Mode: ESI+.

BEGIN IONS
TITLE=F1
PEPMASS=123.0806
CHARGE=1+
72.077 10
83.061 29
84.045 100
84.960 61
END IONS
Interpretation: Tentative composition C8H11O+. This scan alone may not settle the call. Some main peaks are unassigned, so the spectrum may be mixed. Observed at 413 s.

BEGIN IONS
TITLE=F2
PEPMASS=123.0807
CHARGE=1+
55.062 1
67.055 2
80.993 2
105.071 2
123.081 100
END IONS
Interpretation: Ion C8H11O+, likely [M+H]+ of C8H10O; structure open. (p = 0.76). Observed at 415 s.
Fragment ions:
123.081: precursor
105.071: C8H9+ (loss of H2O)
67.055: C5H7+ (loss of C3H4O)
Candidates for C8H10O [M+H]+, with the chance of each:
3,3a,6,6a-tetrahydro-2H-pentalen-1-one, O=C1CCC2C=CCC12 0.26
bicyclo[3.2.1]oct-6-en-2-one, O=C1CCC2C=CC1C2 0.06
octa-1,7-dien-5-yn-3-ol, C=CC#CCC(O)C=C 0.05
not listed 0.63

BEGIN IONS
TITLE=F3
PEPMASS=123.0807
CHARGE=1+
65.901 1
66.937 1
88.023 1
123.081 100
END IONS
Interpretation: Tentative composition C8H11O+. Observed at 420 s.

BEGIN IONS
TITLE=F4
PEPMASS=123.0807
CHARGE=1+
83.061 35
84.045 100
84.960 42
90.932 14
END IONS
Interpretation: Tentative composition C8H11O+. This scan alone may not settle the call. Some main peaks are unassigned, so the spectrum may be mixed. Observed at 421 s.

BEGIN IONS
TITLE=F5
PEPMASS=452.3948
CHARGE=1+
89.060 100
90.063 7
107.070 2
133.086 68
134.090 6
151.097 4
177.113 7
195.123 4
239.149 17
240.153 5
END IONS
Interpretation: [M+NH4]+ of C24H50O6; probably CCCCCCCCCCCCCCOCCOCCOCCOCCOCCO or a near isomer. Class: Organooxygen compounds. (p = 0.73). Observed at 427 s.
Fragment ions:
239.149: C10H23O6+
195.123: C8H19O5+
Candidates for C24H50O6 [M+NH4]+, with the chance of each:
CCCCCCCCCCCCCCOCCOCCOCCOCCOCCO 0.73
not listed 0.27

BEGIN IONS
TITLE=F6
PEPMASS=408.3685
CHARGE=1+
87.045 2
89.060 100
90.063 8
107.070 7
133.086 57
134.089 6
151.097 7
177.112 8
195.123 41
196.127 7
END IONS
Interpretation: [M+NH4]+ of C22H46O5; a weak lead is 2-[2-[2-(2-tetradecoxyethoxy)ethoxy]ethoxy]ethanol, CCCCCCCCCCCCCCOCCOCCOCCOCCO or something close to it. Class: Organooxygen compounds. (p = 0.65). Observed at 427 s.
Fragment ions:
195.123: C8H19O5+
151.097: C6H15O4+
107.070: C4H11O3+
Candidates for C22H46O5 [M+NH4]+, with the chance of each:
2-[2-[2-(2-tetradecoxyethoxy)ethoxy]ethoxy]ethanol, CCCCCCCCCCCCCCOCCOCCOCCOCCO 0.65
not listed 0.35

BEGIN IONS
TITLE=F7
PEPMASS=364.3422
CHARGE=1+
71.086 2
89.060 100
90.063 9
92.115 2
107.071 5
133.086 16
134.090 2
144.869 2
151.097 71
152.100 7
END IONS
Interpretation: [M+NH4]+ of C20H42O4; a weak lead is 2-[2-(2-tetradecoxyethoxy)ethoxy]ethanol, CCCCCCCCCCCCCCOCCOCCOCCO or something close to it. Class: Organooxygen compounds. (p = 0.59). Observed at 428 s.
Fragment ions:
151.097: C6H15O4+
107.071: C4H11O3+
Candidates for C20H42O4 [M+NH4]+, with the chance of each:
2-[2-(2-tetradecoxyethoxy)ethoxy]ethanol, CCCCCCCCCCCCCCOCCOCCOCCO 0.59
not listed 0.41

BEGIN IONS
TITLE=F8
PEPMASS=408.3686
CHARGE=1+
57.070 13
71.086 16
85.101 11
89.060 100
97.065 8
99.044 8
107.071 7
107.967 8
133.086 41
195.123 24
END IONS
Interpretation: [M+NH4]+ of C22H46O5; a weak lead is 2-[2-[2-(2-tetradecoxyethoxy)ethoxy]ethoxy]ethanol, CCCCCCCCCCCCCCOCCOCCOCCOCCO or something close to it. Class: Organooxygen compounds. (p = 0.61). Observed at 434 s.
Fragment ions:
195.123: C8H19O5+
107.071: C4H11O3+
99.044: C5H7O2+
97.065: C6H9O+
85.101: C6H13+
71.086: C5H11+
57.070: C4H9+
Candidates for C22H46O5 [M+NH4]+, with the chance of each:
2-[2-[2-(2-tetradecoxyethoxy)ethoxy]ethoxy]ethanol, CCCCCCCCCCCCCCOCCOCCOCCOCCO 0.61
not listed 0.39

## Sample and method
Organism: Homo sapiens
Mass spectrometer: Q Exactive
Material: tooth crown (enamel and dentin)
Method: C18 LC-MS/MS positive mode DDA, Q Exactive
Treatment: hydrogen peroxide bleaching
Project: phase 3 300 human teeth samples
